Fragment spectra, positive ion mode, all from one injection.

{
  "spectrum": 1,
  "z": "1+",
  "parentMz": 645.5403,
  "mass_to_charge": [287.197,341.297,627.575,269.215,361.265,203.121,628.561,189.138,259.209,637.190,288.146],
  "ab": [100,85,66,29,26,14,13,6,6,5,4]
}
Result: Ion formula probably C41H73O5+. Much of the strong signal is not assigned to this ion. Eluted at 54.2 min.

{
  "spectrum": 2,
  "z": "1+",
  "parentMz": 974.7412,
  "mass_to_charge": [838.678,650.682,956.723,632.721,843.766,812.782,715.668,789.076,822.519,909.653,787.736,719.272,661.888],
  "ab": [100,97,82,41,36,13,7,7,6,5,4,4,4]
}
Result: Ion formula probably C54H104NO13+. Eluted at 54.4 min.

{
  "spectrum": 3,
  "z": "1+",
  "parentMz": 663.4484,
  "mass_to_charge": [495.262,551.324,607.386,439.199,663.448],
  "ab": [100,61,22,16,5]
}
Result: [M+H]+ of C42H63O4P; probably Tris(2,4-di-tert-butylphenyl)phosphate, CC(C)(C)c1ccc(OP(=O)(Oc2ccc(C(C)(C)C)cc2C(C)(C)C)Oc2ccc(C(C)(C)C)cc2C(C)(C)C)c(C(C)(C)C)c1 or a near isomer. Likely class: Organic phosphoric acids and derivatives. Confidence 0.75. Eluted at 54.4 min.
Possible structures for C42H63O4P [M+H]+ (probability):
  Tris(2,4-di-tert-butylphenyl)phosphate, CC(C)(C)c1ccc(OP(=O)(Oc2ccc(C(C)(C)C)cc2C(C)(C)C)Oc2ccc(C(C)(C)C)cc2C(C)(C)C)c(C(C)(C)C)c1 (0.40)
  tris(3,5-ditert-butylphenyl) phosphate, CC(C)(C)c1cc(OP(=O)(Oc2cc(C(C)(C)C)cc(C(C)(C)C)c2)Oc2cc(C(C)(C)C)cc(C(C)(C)C)c2)cc(C(C)(C)C)c1 (0.04)
  not listed (0.56)
Fragment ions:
  663.448 C42H64O4P+ (precursor)
  607.386 C38H56O4P+ (loss of C4H8)
  551.324 C34H48O4P+
  495.262 C30H40O4P+
  439.199 C26H32O4P+

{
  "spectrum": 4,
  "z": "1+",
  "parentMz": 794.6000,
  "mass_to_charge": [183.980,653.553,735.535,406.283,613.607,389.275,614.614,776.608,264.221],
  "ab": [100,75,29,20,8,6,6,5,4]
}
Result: Ion formula probably C46H85NO7P+. This scan alone may not settle the call. Eluted at 54.7 min.

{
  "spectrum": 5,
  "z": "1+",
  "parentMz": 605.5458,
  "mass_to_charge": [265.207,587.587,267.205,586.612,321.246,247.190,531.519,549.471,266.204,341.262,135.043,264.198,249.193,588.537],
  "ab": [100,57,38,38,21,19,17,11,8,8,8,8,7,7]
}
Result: The ion is C39H73O4+. This scan alone may not settle the call. Eluted at 54.7 min.

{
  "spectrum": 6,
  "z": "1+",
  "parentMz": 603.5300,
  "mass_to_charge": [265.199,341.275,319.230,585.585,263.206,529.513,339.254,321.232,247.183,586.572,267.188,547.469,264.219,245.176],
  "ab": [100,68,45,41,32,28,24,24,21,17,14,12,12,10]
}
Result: Ion formula probably C39H71O4+. Eluted at 54.9 min.

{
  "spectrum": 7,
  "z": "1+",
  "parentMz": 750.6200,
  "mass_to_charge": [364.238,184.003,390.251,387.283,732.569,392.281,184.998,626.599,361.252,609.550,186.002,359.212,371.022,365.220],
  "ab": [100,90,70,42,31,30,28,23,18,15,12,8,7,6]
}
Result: Ion formula probably C45H84NO7+. This scan alone may not settle the call. Eluted at 54.9 min.

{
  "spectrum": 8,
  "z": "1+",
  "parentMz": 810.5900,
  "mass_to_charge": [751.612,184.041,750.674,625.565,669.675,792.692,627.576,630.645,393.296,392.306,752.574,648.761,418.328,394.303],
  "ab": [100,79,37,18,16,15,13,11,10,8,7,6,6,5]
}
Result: Ion formula probably C46H85NO8P+. This scan alone may not settle the call. Eluted at 55.1 min.

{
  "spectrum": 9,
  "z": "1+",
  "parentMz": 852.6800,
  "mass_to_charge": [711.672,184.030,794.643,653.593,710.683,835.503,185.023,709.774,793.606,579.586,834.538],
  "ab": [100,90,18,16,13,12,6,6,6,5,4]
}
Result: Ion formula probably C50H95NO7P+. This scan alone may not settle the call. Confidence 0.67. Eluted at 55.2 min.
Fragment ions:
  793.606 C47H86O7P+ (loss of C3H9N)
  711.672 C45H92O3P+
  653.593 C41H82O3P+

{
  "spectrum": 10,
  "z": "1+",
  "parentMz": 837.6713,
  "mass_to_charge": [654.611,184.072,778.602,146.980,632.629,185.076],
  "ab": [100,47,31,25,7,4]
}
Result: Probably SM 42:1;O2, C47H95N2O6P, as [M+Na]+. Confidence 0.81. Eluted at 55.2 min.
Fragment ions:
  778.602 C44H86NNaO6P+ (loss of C3H9N)
  146.980 C2H5NaO4P+

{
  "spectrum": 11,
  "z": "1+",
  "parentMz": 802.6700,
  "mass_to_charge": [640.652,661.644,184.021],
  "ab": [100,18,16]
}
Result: Ion formula probably C46H92NO9+. This scan alone may not settle the call. Eluted at 55.2 min.

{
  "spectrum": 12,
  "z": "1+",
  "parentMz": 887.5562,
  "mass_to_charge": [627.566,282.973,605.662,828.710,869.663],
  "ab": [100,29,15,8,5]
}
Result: C47H84O13P+; most likely C47H83O13P as [M+H]+. No structure assigned. This scan alone may not settle the call. Confidence 0.78. Eluted at 55.3 min.
Fragment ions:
  627.566 C42H75O3+

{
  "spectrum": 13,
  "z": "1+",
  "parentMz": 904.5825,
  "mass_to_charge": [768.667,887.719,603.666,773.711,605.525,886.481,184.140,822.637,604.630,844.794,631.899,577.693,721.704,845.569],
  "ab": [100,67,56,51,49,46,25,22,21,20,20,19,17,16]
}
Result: Ion formula probably C47H87NO13P+. Much of the strong signal is not assigned to this ion. Eluted at 55.4 min.

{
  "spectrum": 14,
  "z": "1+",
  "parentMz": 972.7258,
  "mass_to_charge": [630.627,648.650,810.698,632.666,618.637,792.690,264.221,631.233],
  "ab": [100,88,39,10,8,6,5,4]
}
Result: C54H102NO13+; most likely C54H101NO13 as [M+H]+. No structure assigned. Likely class: Sphingolipids. This scan alone may not settle the call. Confidence 0.91. Eluted at 55.6 min.
Fragment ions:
  792.690 C45H94NO9+
  648.650 C47H84+•
  632.666 C43H86NO+

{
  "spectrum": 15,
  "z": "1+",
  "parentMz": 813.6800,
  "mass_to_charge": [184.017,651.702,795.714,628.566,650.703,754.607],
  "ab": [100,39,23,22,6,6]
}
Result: Ion formula probably C47H94N2O6P+. This scan alone may not settle the call. Eluted at 55.7 min.

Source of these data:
Sample origin: Homo sapiens
Mass spectrometer: LTQ Orbitrap Velos
Preparation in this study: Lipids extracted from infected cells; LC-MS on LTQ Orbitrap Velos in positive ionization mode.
Dose: MOI 5
Time: 24 h post-infection
Strain: 2B4
Material: cells
Method: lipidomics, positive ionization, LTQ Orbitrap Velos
Treatment: icSARS-CoV infection
Title: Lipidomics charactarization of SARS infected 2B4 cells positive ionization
